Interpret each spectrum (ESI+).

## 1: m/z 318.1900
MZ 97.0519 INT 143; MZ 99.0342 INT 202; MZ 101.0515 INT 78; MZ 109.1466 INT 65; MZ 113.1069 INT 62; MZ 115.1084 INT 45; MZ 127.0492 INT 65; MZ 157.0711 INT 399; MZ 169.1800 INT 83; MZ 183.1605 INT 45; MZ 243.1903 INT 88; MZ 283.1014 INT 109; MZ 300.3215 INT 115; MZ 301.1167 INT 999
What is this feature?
Ion formula C15H28NO6+; adduct and structure open. A better scan would help confirm this. Some main peaks are unassigned, so the spectrum may be mixed. RT 724 s.

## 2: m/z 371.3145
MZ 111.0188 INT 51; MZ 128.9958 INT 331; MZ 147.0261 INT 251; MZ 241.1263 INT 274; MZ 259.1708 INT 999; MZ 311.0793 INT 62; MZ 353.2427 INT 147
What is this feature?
Ion formula C22H43O4+; adduct and structure open. A better scan would help confirm this. Some main peaks are unassigned, so the spectrum may be mixed. RT 725 s.

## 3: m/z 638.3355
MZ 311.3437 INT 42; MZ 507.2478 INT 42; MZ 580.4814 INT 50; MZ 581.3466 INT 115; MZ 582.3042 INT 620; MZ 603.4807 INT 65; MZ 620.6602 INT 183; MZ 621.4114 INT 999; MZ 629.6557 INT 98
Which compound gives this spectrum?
Best ion formula, uncertain: C33H54NO7P2+. This ion alone may not settle the call. Some main peaks are unassigned, so the spectrum may be mixed. RT 736 s.

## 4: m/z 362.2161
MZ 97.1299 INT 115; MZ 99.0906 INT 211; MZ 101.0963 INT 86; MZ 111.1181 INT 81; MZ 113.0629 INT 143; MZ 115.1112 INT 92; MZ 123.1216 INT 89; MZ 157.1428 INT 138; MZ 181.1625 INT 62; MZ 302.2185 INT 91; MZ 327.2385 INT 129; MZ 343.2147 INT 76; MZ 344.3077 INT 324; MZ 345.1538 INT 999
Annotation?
Ion formula C17H32NO7+; adduct and structure open. A better scan would help confirm this. RT 742 s.

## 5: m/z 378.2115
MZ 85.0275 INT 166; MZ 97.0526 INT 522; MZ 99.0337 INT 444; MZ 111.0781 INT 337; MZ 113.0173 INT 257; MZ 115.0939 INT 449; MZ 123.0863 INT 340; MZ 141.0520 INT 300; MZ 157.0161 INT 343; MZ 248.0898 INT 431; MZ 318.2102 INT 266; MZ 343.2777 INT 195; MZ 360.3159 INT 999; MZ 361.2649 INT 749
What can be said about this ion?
Best ion formula, uncertain: C17H32NO8+. A better scan would help confirm this. RT 763 s.

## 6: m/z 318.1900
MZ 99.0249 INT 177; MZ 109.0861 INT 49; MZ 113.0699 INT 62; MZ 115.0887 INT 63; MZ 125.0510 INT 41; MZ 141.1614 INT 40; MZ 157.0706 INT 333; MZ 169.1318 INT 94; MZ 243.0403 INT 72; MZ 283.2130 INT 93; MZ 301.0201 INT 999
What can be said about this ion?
Ion formula C15H28NO6+; adduct and structure open. A better scan would help confirm this. Some main peaks are unassigned, so the spectrum may be mixed. RT 766 s.

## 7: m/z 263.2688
MZ 104.9921 INT 97; MZ 132.1382 INT 999 [C7H18NO+]; MZ 245.1168 INT 41; MZ 245.1534 INT 56; MZ 245.2264 INT 43
What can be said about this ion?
Best ion formula, uncertain: C14H35N2O2+. RT 769 s.

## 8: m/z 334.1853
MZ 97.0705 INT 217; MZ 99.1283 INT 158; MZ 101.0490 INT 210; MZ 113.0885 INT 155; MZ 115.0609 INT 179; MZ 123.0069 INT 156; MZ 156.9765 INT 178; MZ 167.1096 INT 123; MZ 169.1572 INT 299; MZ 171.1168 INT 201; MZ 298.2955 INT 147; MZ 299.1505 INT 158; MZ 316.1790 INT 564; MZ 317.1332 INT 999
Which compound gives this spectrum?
Fragments with one fitting formula: 171.1168 C13H15+. No confident formula. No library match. RT 774 s.

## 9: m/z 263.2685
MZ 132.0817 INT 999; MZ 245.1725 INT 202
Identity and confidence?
Best ion formula, uncertain: C14H35N2O2+. A better scan would help confirm this. RT 797 s.

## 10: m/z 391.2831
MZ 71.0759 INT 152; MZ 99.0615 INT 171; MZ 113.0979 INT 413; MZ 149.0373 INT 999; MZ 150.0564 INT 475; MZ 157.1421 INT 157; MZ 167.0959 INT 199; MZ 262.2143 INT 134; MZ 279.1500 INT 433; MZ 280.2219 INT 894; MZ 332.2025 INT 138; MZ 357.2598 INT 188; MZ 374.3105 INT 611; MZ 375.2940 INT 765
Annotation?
Ion formula C24H39O4+; adduct and structure open. A better scan would help confirm this. Some main peaks are unassigned, so the spectrum may be mixed. RT 799 s.

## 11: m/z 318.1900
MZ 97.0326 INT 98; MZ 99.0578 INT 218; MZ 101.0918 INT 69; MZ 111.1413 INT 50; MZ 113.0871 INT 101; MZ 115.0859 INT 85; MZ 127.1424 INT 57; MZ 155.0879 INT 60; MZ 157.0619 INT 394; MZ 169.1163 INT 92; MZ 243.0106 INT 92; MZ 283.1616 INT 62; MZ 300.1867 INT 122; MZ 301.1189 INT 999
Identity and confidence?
Ion formula C15H28NO6+; adduct and structure open. A better scan would help confirm this. Some main peaks are unassigned, so the spectrum may be mixed. RT 803 s.

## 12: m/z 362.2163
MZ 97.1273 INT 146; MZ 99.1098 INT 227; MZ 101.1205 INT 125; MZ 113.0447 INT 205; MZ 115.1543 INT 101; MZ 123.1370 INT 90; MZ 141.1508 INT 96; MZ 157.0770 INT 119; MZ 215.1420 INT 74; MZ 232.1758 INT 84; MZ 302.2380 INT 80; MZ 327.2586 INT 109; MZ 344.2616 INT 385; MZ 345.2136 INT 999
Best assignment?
Ion formula C17H32NO7+; adduct and structure open. A better scan would help confirm this. RT 804 s.

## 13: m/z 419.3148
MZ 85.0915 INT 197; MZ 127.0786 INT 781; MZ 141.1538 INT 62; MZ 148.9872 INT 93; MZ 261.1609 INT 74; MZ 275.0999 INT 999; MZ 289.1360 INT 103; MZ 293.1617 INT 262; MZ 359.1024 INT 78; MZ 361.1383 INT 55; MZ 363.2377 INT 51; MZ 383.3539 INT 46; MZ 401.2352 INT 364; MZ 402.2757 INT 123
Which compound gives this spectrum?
Ion formula C26H43O4+; adduct and structure open. A better scan would help confirm this. Some main peaks are unassigned, so the spectrum may be mixed. RT 816 s.

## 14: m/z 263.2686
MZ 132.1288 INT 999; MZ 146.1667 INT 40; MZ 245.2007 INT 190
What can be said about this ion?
Best ion formula, uncertain: C14H35N2O2+. A better scan would help confirm this. Some main peaks are unassigned, so the spectrum may be mixed. RT 818 s.

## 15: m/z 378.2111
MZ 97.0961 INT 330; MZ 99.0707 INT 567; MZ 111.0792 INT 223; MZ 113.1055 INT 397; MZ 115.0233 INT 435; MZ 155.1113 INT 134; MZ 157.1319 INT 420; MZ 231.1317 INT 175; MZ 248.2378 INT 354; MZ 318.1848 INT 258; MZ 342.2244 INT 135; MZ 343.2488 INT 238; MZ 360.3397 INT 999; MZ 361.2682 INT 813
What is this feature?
Best ion formula, uncertain: C17H32NO8+. A better scan would help confirm this. RT 820 s.

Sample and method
Acquired on: LTQ Velos ETD
Sample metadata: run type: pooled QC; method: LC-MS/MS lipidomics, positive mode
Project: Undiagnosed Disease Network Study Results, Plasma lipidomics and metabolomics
